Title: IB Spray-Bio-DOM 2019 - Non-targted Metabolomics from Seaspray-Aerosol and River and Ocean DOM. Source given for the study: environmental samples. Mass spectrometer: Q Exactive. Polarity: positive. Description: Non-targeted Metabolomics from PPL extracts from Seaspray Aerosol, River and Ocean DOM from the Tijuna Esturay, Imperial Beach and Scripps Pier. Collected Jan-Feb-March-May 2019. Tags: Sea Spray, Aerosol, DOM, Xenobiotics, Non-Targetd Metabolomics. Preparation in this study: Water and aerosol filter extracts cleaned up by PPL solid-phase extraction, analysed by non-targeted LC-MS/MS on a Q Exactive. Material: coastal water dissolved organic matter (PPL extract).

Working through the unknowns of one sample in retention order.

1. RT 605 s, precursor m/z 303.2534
strong (>30%): 81.0702 [C6H9+] 85.1014 [C6H13+] 95.0857 [C7H11+] 109.1014 [C8H13+] 211.2060 [C14H27O+ (loss of C3H8O3)] 285.2433 [C17H33O3+ (loss of H2O)]
medium (5-30%): 83.0858 [C6H11+] 91.0543 [C7H7+] 93.0701 [C7H9+] 97.1014 [C7H13+] 105.0703 [C8H9+] 107.0859 [C8H11+] 111.1170 [C8H15+] 119.0858 [C9H11+] 121.1014 [C9H13+] 123.1170 [C9H15+] 133.1013 [C10H13+] 137.1327 [C10H17+] 145.1016 [C11H13+] 147.1171 [C11H15+] 157.1015 159.1172 [C12H15+] 193.1956 [C14H25+] 205.1227 229.2166 [C14H29O2+ (loss of C3H6O2)] 243.1385 257.1904 285.1496 285.1858
weak (<5%): 89.0598 109.0650 [C7H9O+] 135.1173 [C10H15+] 171.1174 201.1274 243.1752 257.1556
-> A weak lead: MG 14:0, C17H34O4, [M+H]+. Estimated probability 0.63.

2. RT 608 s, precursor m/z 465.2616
strong (>30%): 155.0106 [C3H8O5P+] 311.2586 [C19H35O3+]
medium (5-30%): 81.0702 [C6H9+] 83.0858 [C6H11+] 93.0701 [C7H9+] 95.0857 [C7H11+] 97.1013 [C7H13+] 98.9843 [H4O4P+] 107.0857 [C8H11+] 109.1013 [C8H13+] 111.1171 [C8H15+] 121.1013 [C9H13+] 135.1171 [C10H15+] 237.2215 [C16H29O+] 385.2926 447.2512 [C22H40O7P+ (loss of H2O)] 465.2646 [C22H42O8P+ (precursor)]
weak (<5%): 79.0546 97.0650 [C6H9O+] 111.0808 123.1169 129.0549 133.1013 136.9999 [C3H6O4P+]
-> Tentative composition C22H42O8P+. Estimated probability 0.81.

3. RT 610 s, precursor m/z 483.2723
strong (>30%): 311.2586 [C19H35O3+]
medium (5-30%): 81.0701 [C6H9+] 83.0494 [C5H7O+] 83.0858 [C6H11+] 95.0857 [C7H11+] 97.1014 [C7H13+] 107.0857 [C8H11+] 109.1014 [C8H13+] 111.1170 [C8H15+] 121.1014 [C9H13+] 125.0599 [C7H9O2+] 135.1170 [C10H15+] 143.0705 [C7H11O3+] 155.0106 [C3H8O5P+] 465.3225
weak (<5%): 79.0546 93.0701 [C7H9+] 97.0650 [C6H9O+] 105.0700 119.0856 133.1014 145.1015 149.1326 173.1326 175.1481 447.3119
-> Likely formula C22H43O9P ([M+H]+, ion C22H44O9P+). Class: Glycerophospholipids. Estimated probability 0.90.

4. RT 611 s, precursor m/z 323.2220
strong (>30%): 291.1952 [C18H27O3+ (loss of CH4O)]
medium (5-30%): 81.0701 [C6H9+] 93.0700 [C7H9+] 95.0857 [C7H11+] 107.0856 [C8H11+] 109.1013 [C8H13+] 119.0857 [C9H11+] 121.1013 [C9H13+] 123.0806 [C8H11O+] 137.0962 [C9H13O+] 149.0963 [C10H13O+] 153.1276 [C10H17O+] 163.1120 [C11H15O+] 165.0913 [C10H13O2+] 173.1178 [C9H17O3+] 181.1225 [C11H17O2+] 263.1646 [C16H23O3+ (loss of C3H8O)] 291.1597 323.2207 [C19H31O4+ (precursor)]
weak (<5%): 83.0858 105.0701 [C8H9+] 109.0650 [C7H9O+] 123.1169 133.1013 135.1170 [C10H15+] 151.1120 [C10H15O+] 155.1069 177.1277 207.1015 273.1850 [C18H25O2+ (loss of CH6O2)]
-> A weak lead: FA 18:4;O2 methyl ester, C19H30O4, [M+H]+. Estimated probability 0.55.

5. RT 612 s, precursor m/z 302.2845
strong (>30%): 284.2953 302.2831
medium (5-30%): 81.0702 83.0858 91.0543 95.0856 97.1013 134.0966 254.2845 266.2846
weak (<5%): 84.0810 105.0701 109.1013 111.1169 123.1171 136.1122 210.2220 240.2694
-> Likely formula C21H36N ([M]+, ion C21H36N+).

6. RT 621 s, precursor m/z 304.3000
strong (>30%): 91.0543 [C7H7+] 304.3002 [C21H38N+ (precursor)]
medium (5-30%): 212.2375 [C14H30N+ (loss of C7H8)]
-> Benzododecinium, CCCCCCCCCCCC[N+](C)(C)Cc1ccccc1 or a close isomer (C21H38N, [M]+). Class: Benzene and substituted derivatives. Estimated probability 0.97.
Candidates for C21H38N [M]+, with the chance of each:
  Benzododecinium, CCCCCCCCCCCC[N+](C)(C)Cc1ccccc1: 0.97
  something else: 0.03

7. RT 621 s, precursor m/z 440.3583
strong (>30%): 85.1014 [C6H13+] 89.0599 [C4H9O2+] 133.0862 [C6H13O3+]
medium (5-30%): 75.0444 [C3H7O2+] 81.0703 [C6H9+] 83.0858 [C6H11+] 95.0857 [C7H11+] 98.9844 107.0857 [C8H11+] 109.1013 [C8H13+] 119.0857 [C9H11+] 155.0102 173.0209 177.1126 [C8H17O4+] 229.2169 [C14H29O2+] 283.1754 [C12H27O7+] 299.2955 [C19H39O2+] 397.2726 423.3320 [C22H47O7+ (loss of NH3)]
weak (<5%): 82.0654 87.0443 [C4H7O2+] 91.0543 93.0699 [C7H9+] 97.1014 [C7H13+] 99.1170 [C7H15+] 117.0913 121.1016 [C9H13+] 123.1171 [C9H15+] 142.0263 157.1013 159.1172 161.0963 178.1231 239.1470 422.3136
-> Likely formula C22H46O7 ([M+NH4]+, ion C22H50NO7+). Class: Organooxygen compounds. Estimated probability 0.75.
Candidates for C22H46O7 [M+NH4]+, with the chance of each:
  CCCCCCCCCCOCCOCCOCCOCCOCCOCCO: 0.38
  something else: 0.62

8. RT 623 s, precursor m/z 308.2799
strong (>30%): 89.0600 151.0968 [C6H15O4+]
medium (5-30%): 85.1015 [C6H13+] 107.0705 [C4H11O3+] 133.0862 291.2537 [C16H35O4+ (loss of NH3)]
-> Tentatively 2-[2-(2-decoxyethoxy)ethoxy]ethanol, CCCCCCCCCCOCCOCCOCCO or a related isomer (C16H34O4, [M+NH4]+). Class: Organooxygen compounds. Estimated probability 0.56.
Candidates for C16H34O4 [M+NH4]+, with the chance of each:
  2-[2-(2-decoxyethoxy)ethoxy]ethanol, CCCCCCCCCCOCCOCCOCCO: 0.56
  2-[2-[2-(8-methylnonoxy)ethoxy]ethoxy]ethanol, CC(C)CCCCCCCOCCOCCOCCO: 0.11
  something else: 0.33

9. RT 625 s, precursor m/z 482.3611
strong (>30%): 104.1072 [C5H14NO+]
medium (5-30%): 86.0967 [C5H12N+] 125.0001 [C2H6O4P+] 184.0737 [C5H15NO4P+] 482.3618 [C24H53NO6P+ (precursor)]
-> Likely the lipid LPC O-16:0 (C24H52NO6P, [M+H]+). Estimated probability 0.84.

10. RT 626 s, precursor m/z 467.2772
strong (>30%): 155.0107 [C3H8O5P+] 313.2744 [C19H37O3+]
medium (5-30%): 81.0702 [C6H9+] 83.0858 [C6H11+] 85.1015 [C6H13+] 95.0857 [C7H11+] 98.9844 [H4O4P+] 109.1014 [C8H13+] 449.2669 [C22H42O7P+ (loss of H2O)]
weak (<5%): 97.1014 [C7H13+] 123.1170 [C9H15+] 137.0001 [C3H6O4P+] 239.2374 [C16H31O+]
-> Tentative composition C22H44O8P+. Estimated probability 0.68.

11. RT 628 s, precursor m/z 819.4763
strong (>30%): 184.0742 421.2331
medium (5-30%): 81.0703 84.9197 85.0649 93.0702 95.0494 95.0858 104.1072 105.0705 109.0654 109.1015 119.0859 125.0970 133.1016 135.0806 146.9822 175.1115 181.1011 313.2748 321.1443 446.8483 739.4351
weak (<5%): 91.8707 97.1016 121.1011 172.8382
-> Low-mass fragments fit 135.0806 C9H11O+, 133.1016 C10H13+, 119.0859 C9H11+, 109.1015 C8H13+, 109.0654 C7H9O+, 105.0705 C8H9+, 104.1072 C5H14NO+, 95.0858 C7H11+, 95.0494 C6H7O+, 93.0702 C7H9+, 85.0649 C5H9O+, 81.0703 C6H9+. Formula: undetermined. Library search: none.

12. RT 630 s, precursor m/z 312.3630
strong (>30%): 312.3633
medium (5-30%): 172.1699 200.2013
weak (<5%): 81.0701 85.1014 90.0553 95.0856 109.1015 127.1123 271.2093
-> Low-mass fragments fit 109.1015 C8H13+, 95.0856 C7H11+. Formula: undetermined. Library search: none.

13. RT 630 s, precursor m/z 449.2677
strong (>30%): 81.0701 [C6H9+] 95.0857 [C7H11+] 98.9843 [H4O4P+] 109.1015 [C8H13+] 137.0001 [C3H6O4P+] 155.0107 [C3H8O5P+] 313.2745 [C19H37O3+]
medium (5-30%): 83.0859 [C6H11+] 85.0653 [C5H9O+] 85.1017 [C6H13+] 91.0546 [C7H7+] 93.0704 [C7H9+] 95.0497 [C6H7O+] 97.1019 [C7H13+] 105.0706 [C8H9+] 107.0859 [C8H11+] 109.0652 [C7H9O+] 111.0811 [C7H11O+] 119.0861 [C9H11+] 121.1015 [C9H13+] 123.0810 [C8H11O+] 123.1175 [C9H15+] 125.0969 [C8H13O+] 133.1018 [C10H13+] 135.0815 [C9H11O+] 135.1177 [C10H15+] 137.0603 [C8H9O2+] 147.1175 [C11H15+] 149.0972 [C10H13O+] 157.1023 [C12H13+] 159.1180 [C12H15+] 161.0965 [C11H13O+] 173.1335 [C13H17+] 175.1487 [C13H19+] 193.0275 211.0372 [C6H12O6P+]
-> Tentative composition C22H42O7P+. This ion alone may not settle the call. Estimated probability 0.64.

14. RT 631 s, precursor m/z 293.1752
strong (>30%): 219.1385 [C14H19O2+ (loss of C3H6O2)] 261.1492 [C16H21O3+ (loss of CH4O)]
medium (5-30%): 81.0702 [C6H9+] 83.0858 [C6H11+] 85.0651 [C5H9O+] 93.0702 [C7H9+] 95.0857 [C7H11+] 107.0858 [C8H11+] 109.0653 [C7H9O+] 109.1015 [C8H13+] 119.0859 [C9H11+] 121.1014 [C9H13+] 123.1170 [C9H15+] 131.0858 [C10H11+] 133.1015 [C10H13+] 135.1172 [C10H15+] 145.1013 [C11H13+] 147.1170 [C11H15+] 149.0236 [C8H5O3+] 149.0961 [C10H13O+] 149.1329 [C11H17+] 159.1171 [C12H15+] 161.0965 [C11H13O+] 163.0754 [C10H11O2+] 173.1331 [C13H17+] 177.0912 [C11H13O2+] 177.1275 [C12H17O+] 203.1068 [C13H15O2+ (loss of C4H10O2)] 209.1175 [C12H17O3+ (loss of C5H8O)] 215.1796 [C16H23+ (loss of CH2O4)] 233.1544 [C15H21O2+ (loss of C2H4O2)] 237.1113 252.1152 261.1846 275.2013 293.1738 [C17H25O4+ (precursor)]
-> Likely formula C17H24O4 ([M+H]+, ion C17H25O4+). Estimated probability 0.81.

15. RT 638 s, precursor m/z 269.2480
strong (>30%): 83.0858 [C6H11+] 95.0857 [C7H11+] 97.1014 [C7H13+] 107.0857 [C8H11+] 109.1014 [C8H13+] 123.1171 [C9H15+] 149.1329 228.2328
medium (5-30%): 81.0702 [C6H9+] 85.0651 [C5H9O+] 85.1014 [C6H13+] 93.0701 [C7H9+] 97.0650 [C6H9O+] 99.0805 [C6H11O+] 111.0807 [C7H11O+] 111.1171 [C8H15+] 121.1016 [C9H13+] 125.0964 [C8H13O+] 127.1120 [C8H15O+] 133.1015 [C10H13+] 135.1172 [C10H15+] 137.1327 [C10H17+] 139.1123 [C9H15O+] 145.1015 151.1485 [C11H19+] 163.1486 165.1641 [C12H21+] 167.1437 [C11H19O+] 171.1168 177.1642 191.1799 [C14H23+ (loss of C3H10O2)] 209.1342 209.1904 [C14H25O+ (loss of C3H8O)] 233.2269 [C17H29+ (loss of 2 H2O)] 251.2025 269.2484 [C17H33O2+ (precursor)]
-> The ion is C17H33O2+. Estimated probability 1.00.

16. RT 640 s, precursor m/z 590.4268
strong (>30%): 89.0599 133.0862 291.2325 [C19H31O2+]
medium (5-30%): 85.1014 [C6H13+] 87.0443 [C4H7O2+] 121.0650 [C8H9O+] 126.0224 131.0706 [C6H11O3+] 135.0808 [C9H11O+] 147.0807 [C10H11O+] 149.0964 [C10H13O+] 163.1121 [C11H15O+] 165.0913 [C10H13O2+] 177.1127 209.1175 [C12H17O3+] 247.2061 [C17H27O+] 335.2581 447.2607 [C22H39O9+] 573.4011 [C31H57O9+ (loss of NH3)] 590.4319 [C31H60NO9+ (precursor)]
weak (<5%): 93.0700 [C7H9+] 95.0855 273.2234 558.4034
-> Tentatively CCCCCCCCCc1ccc(OCCOCCOCCOCCOCCOCCOCCOCCO)cc1 or a related isomer (C31H56O9, [M+NH4]+). Class: Phenol ethers. Estimated probability 0.52.
Candidates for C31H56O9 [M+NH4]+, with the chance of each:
  CCCCCCCCCc1ccc(OCCOCCOCCOCCOCCOCCOCCOCCO)cc1: 0.30
  CCCCCCC(C)(C)c1ccc(OCCOCCOCCOCCOCCOCCOCCOCCO)cc1: 0.20
  something else: 0.50
